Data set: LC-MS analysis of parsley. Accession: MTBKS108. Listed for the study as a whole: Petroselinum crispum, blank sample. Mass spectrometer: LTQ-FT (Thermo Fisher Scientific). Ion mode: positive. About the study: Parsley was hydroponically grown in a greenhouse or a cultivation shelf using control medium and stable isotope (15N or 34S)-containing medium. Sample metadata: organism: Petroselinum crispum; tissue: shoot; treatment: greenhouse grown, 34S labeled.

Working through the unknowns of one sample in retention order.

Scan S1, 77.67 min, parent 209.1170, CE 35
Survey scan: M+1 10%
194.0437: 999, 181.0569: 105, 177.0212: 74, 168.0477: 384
The ion is C12H17O3+. This scan alone may not settle the call. Much of the strong signal is not assigned to this ion.

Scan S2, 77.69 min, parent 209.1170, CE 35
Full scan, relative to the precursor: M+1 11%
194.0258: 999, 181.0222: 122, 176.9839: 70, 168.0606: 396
The ion is C12H17O3+. This scan alone may not settle the call. Much of the strong signal is not assigned to this ion.

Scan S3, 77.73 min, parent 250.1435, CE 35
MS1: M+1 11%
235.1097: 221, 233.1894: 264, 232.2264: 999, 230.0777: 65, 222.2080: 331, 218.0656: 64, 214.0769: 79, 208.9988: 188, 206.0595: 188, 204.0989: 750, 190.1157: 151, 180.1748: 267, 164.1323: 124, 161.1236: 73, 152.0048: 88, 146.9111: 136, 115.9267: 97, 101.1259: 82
Tentative composition C14H20NO3+. Another ion of the same compound would help confirm this. Much of the strong signal is not assigned to this ion.

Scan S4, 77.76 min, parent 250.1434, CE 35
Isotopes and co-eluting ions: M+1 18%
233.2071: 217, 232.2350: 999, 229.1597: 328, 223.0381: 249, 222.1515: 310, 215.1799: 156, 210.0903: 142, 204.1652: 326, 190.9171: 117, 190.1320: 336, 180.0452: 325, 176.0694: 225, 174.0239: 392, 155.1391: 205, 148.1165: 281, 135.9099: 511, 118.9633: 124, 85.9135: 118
Tentative composition C14H20NO3+. Another ion of the same compound would help confirm this. Much of the strong signal is not assigned to this ion.

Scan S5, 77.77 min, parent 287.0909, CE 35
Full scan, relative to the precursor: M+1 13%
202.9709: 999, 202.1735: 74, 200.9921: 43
The ion is C16H15O5+. This scan alone may not settle the call. Much of the strong signal is not assigned to this ion.

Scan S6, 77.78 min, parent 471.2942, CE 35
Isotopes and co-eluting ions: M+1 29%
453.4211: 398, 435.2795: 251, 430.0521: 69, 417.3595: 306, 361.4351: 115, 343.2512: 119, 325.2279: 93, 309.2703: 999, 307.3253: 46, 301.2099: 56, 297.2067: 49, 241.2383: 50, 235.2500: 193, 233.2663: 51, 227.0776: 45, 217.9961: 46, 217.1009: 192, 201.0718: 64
The ion is C25H43O8+. This scan alone may not settle the call. Much of the strong signal is not assigned to this ion.

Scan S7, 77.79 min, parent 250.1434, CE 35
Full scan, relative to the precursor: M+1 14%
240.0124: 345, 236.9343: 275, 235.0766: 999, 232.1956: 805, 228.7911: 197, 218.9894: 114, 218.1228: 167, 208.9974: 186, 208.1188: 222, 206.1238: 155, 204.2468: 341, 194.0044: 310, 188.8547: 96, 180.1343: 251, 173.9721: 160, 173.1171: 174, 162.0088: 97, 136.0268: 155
Tentative composition C14H20NO3+. Another ion of the same compound would help confirm this. Much of the strong signal is not assigned to this ion.

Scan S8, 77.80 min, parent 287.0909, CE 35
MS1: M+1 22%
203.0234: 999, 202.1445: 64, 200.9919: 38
The ion is C16H15O5+. This scan alone may not settle the call. Much of the strong signal is not assigned to this ion.

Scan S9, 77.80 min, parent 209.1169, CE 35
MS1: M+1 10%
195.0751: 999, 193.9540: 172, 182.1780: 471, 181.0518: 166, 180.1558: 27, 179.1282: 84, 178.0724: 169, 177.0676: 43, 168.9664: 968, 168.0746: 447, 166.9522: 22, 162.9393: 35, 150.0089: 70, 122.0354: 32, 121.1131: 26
The ion is C12H17O3+. This scan alone may not settle the call. Much of the strong signal is not assigned to this ion.

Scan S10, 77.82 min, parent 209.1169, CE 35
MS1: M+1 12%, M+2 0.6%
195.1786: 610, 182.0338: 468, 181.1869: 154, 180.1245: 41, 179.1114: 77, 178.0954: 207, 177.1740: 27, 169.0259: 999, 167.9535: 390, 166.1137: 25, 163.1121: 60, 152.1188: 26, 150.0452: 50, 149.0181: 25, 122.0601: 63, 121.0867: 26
Tentative composition C12H17O3+. Much of the strong signal is not assigned to this ion.

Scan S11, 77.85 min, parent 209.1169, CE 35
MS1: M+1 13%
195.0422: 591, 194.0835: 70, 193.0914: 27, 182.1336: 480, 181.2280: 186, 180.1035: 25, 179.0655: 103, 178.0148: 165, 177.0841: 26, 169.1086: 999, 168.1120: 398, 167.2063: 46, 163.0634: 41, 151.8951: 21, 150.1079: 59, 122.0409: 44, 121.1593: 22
The ion is C12H17O3+. This scan alone may not settle the call. Much of the strong signal is not assigned to this ion.

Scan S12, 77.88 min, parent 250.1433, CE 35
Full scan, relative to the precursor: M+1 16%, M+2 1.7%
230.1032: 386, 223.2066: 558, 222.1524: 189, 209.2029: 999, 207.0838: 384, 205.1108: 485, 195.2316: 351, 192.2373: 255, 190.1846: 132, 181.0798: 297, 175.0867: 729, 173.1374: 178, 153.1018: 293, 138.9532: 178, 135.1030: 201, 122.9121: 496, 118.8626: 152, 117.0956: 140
Tentative composition C14H20NO3+. Another ion of the same compound would help confirm this. Much of the strong signal is not assigned to this ion.

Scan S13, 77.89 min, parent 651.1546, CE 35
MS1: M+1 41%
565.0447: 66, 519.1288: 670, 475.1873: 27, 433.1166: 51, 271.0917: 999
Candidate ion formulas, none certain: C40H25F2N2O3S+ (97% of fragment height).

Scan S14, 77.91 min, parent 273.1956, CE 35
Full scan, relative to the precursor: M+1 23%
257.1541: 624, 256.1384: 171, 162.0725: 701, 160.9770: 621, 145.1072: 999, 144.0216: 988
The ion is C17H25N2O+. This scan alone may not settle the call. Much of the strong signal is not assigned to this ion.

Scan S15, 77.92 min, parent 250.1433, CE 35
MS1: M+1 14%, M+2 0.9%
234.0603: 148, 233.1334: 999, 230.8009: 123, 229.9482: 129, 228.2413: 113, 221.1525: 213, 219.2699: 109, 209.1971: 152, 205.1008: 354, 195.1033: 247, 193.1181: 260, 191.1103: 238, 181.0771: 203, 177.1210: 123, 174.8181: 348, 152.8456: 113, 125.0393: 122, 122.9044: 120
Tentative composition C14H20NO3+. Another ion of the same compound would help confirm this. Much of the strong signal is not assigned to this ion.

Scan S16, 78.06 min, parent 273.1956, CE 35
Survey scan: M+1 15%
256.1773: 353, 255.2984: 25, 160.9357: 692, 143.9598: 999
The ion is C17H25N2O+. This scan alone may not settle the call. Much of the strong signal is not assigned to this ion.

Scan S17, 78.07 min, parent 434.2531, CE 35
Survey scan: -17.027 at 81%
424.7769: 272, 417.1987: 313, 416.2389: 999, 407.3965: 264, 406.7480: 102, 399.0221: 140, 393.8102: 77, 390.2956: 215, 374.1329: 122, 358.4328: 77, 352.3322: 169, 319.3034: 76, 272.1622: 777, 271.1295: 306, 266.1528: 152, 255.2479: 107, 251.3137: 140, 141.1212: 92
Tentative composition C24H36NO6+. Another ion of the same compound would help confirm this. Much of the strong signal is not assigned to this ion.

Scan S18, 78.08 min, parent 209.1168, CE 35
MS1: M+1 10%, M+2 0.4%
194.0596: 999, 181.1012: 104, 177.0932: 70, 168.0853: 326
The ion is C12H17O3+. This scan alone may not settle the call. Much of the strong signal is not assigned to this ion.

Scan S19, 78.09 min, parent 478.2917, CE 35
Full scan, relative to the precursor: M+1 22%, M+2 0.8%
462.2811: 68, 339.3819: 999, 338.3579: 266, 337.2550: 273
Tentative composition C23H45NO7P+. This scan alone may not settle the call. Much of the strong signal is not assigned to this ion.

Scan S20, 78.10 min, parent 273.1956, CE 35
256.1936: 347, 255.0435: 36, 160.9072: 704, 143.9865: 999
The ion is C17H25N2O+. This scan alone may not settle the call. Much of the strong signal is not assigned to this ion.

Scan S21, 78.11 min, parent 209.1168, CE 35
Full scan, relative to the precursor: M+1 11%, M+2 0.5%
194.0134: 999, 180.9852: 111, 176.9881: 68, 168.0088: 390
The ion is C12H17O3+. This scan alone may not settle the call. Much of the strong signal is not assigned to this ion.

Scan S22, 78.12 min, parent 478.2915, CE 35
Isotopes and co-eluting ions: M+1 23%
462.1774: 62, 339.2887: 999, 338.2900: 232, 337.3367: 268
Tentative composition C23H45NO7P+. This scan alone may not settle the call.

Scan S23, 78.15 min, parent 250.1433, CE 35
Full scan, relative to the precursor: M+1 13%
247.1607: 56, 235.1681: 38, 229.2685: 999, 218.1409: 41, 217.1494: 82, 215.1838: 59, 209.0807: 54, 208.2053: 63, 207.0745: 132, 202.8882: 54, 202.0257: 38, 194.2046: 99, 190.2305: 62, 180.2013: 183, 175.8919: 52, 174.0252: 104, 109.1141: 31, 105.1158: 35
Tentative composition C14H20NO3+. This scan alone may not settle the call. Much of the strong signal is not assigned to this ion.

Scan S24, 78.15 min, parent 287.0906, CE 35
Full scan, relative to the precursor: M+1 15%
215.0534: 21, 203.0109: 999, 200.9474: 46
The ion is C16H15O5+. This scan alone may not settle the call.

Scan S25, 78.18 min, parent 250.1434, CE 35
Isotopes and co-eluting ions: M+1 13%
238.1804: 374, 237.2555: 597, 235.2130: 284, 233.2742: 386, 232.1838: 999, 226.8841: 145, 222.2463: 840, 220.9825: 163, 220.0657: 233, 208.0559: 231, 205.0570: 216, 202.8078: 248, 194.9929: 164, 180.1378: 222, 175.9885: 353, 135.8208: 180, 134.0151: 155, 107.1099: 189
Tentative composition C14H20NO3+. Much of the strong signal is not assigned to this ion.
